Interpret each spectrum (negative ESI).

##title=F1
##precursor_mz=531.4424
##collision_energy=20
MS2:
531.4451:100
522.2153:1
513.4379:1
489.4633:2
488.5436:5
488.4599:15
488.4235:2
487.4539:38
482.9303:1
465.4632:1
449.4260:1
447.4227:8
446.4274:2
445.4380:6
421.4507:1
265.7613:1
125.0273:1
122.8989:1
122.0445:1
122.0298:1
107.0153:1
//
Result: Likely formula C34H60O4 ([M-H]-, ion C34H59O4-). Class: Organooxygen compounds. It comes off at 335 s.
Candidates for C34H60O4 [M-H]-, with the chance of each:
  CCCCCCCCCCCCCCCCCCCCCCCCCCCC(=O)c1c(O)cc(O)cc1O (in silico) (11%)
  none of these (89%)
Assigned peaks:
  531.4451 C34H59O4- precursor
  487.4539 C33H59O2- (CO2 lost)
  447.4227 C30H55O2- (C4H4O2 lost)
  445.4380 C31H57O- (C3H2O3 lost)

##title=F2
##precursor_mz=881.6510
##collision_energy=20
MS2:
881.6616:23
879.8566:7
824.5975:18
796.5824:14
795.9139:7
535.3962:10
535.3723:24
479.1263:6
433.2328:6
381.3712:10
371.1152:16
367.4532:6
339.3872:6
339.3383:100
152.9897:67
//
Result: Tentative composition C54H89O9-. This scan alone may not settle the call. Some main peaks are unassigned, so the spectrum may be mixed. It comes off at 339 s.

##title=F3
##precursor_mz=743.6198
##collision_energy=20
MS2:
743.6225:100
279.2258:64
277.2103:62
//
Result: Tentative composition C47H83O6-. This scan alone may not settle the call. It comes off at 343 s.

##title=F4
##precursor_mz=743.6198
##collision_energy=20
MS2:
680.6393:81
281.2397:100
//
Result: Tentative composition C47H83O6-. This scan alone may not settle the call. Some main peaks are unassigned, so the spectrum may be mixed. It comes off at 344 s.

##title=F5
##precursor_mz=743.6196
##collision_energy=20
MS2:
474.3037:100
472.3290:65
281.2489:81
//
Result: Tentative composition C47H83O6-. This scan alone may not settle the call. Some main peaks are unassigned, so the spectrum may be mixed. It comes off at 345 s.

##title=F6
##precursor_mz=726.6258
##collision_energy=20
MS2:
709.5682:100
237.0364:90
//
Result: Composition C43H84NO7-; not identified further. Another ion of the same compound would help confirm this. It comes off at 347 s.

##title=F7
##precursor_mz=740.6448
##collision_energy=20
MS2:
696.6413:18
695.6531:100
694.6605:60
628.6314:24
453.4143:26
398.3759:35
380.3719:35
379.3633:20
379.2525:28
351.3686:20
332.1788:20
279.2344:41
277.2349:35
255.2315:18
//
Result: Composition C44H86NO7-; not identified further. This scan alone may not settle the call. Some main peaks are unassigned, so the spectrum may be mixed. It comes off at 357 s.

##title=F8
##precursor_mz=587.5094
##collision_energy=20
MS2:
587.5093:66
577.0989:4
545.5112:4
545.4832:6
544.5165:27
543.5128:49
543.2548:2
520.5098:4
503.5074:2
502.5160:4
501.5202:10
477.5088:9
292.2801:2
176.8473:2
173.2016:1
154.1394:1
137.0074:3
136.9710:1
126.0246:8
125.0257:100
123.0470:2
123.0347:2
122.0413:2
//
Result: Likely formula C38H68O4 ([M-H]-, ion C38H67O4-). This scan alone may not settle the call. It comes off at 362 s.
Assigned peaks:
  587.5093 C38H67O4- precursor
  543.5128 C37H67O2- (CO2 lost)
  125.0257 C6H5O3-

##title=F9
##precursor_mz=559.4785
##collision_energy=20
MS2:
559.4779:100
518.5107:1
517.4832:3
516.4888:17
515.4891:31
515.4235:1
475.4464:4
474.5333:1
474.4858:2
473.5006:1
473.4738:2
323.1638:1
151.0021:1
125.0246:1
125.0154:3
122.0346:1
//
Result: Tentative composition C36H63O4-. This scan alone may not settle the call. It comes off at 366 s.

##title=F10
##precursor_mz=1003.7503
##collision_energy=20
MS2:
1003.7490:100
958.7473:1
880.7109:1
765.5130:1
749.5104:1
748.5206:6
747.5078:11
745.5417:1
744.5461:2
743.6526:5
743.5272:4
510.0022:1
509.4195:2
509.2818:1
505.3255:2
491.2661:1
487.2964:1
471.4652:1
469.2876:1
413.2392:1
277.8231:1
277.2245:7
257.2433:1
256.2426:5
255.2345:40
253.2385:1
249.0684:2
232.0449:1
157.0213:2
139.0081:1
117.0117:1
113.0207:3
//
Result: Tentative composition C59H103O12-. This scan alone may not settle the call. It comes off at 370 s.
Assigned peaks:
  1003.7490 C59H103O12- precursor
  747.5078 C43H71O10-
  743.6526 C48H87O5-
  743.5272 C41H75O11-
  255.2345 C16H31O2-

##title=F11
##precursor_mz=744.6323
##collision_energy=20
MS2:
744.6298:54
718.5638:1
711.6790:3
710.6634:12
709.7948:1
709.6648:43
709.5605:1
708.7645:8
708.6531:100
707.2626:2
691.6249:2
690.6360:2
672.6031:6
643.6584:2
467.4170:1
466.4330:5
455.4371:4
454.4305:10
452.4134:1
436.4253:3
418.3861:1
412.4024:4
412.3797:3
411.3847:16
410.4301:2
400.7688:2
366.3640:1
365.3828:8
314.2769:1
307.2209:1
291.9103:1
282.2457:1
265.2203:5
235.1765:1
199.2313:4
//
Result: Tentatively the lipid Cer 44:1;O4 (C44H87NO5, [M+Cl]-). Another ion of the same compound would help confirm this. It comes off at 372 s.
Assigned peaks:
  744.6298 C44H87ClNO5- precursor
  708.6531 C44H86NO5- (HCl lost)
  672.6031 C41H83ClNO3- (C3H4O2 lost)
  455.4371 C30H60Cl-
  411.3847 C26H51O3-

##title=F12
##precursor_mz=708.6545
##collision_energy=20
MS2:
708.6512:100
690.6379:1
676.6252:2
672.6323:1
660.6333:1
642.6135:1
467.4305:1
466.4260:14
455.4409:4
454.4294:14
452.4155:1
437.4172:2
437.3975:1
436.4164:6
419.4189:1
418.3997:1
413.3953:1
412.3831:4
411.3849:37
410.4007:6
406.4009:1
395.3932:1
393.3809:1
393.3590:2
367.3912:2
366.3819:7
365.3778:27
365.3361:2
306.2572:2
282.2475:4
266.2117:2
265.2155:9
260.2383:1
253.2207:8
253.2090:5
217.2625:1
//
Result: Tentatively the lipid Cer 44:1;O4 (C44H87NO5, [M-H]-). It comes off at 373 s.
Assigned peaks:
  708.6512 C44H86NO5- precursor
  676.6252 C43H82NO4- (CH4O lost)
  466.4260 C29H56NO3-
  454.4294 C28H56NO3-
  436.4164 C28H54NO2-
  412.3831 C25H50NO3-
  411.3849 C26H51O3-
  410.4007 C26H52NO2-
  367.3912 C25H51O-
  365.3778 C25H49O-
  266.2117 C16H28NO2-
  265.2155 C17H29O2-

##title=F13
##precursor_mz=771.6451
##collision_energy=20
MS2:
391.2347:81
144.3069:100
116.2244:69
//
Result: Tentative composition C49H87O6-. This scan alone may not settle the call. Some main peaks are unassigned, so the spectrum may be mixed. It comes off at 374 s.

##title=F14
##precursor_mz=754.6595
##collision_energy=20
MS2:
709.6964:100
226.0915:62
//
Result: Tentative composition C45H88NO7-. This scan alone may not settle the call. Some main peaks are unassigned, so the spectrum may be mixed. It comes off at 375 s.

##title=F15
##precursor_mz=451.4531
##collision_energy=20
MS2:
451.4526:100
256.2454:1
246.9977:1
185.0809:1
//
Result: Composition C30H59O2-; not identified further. This scan alone may not settle the call. It comes off at 379 s.

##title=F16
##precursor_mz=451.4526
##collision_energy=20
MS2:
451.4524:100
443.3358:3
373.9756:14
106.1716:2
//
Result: Tentative composition C30H59O2-. This scan alone may not settle the call. It comes off at 380 s.

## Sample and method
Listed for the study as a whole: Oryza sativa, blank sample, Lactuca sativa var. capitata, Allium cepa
MS platform: Waters Xevo G2 Q-Tof
Sample: cultivar: Shimasanngo; organism: Momordica charantia var. pavel; tissue: leaf, stem
Dataset: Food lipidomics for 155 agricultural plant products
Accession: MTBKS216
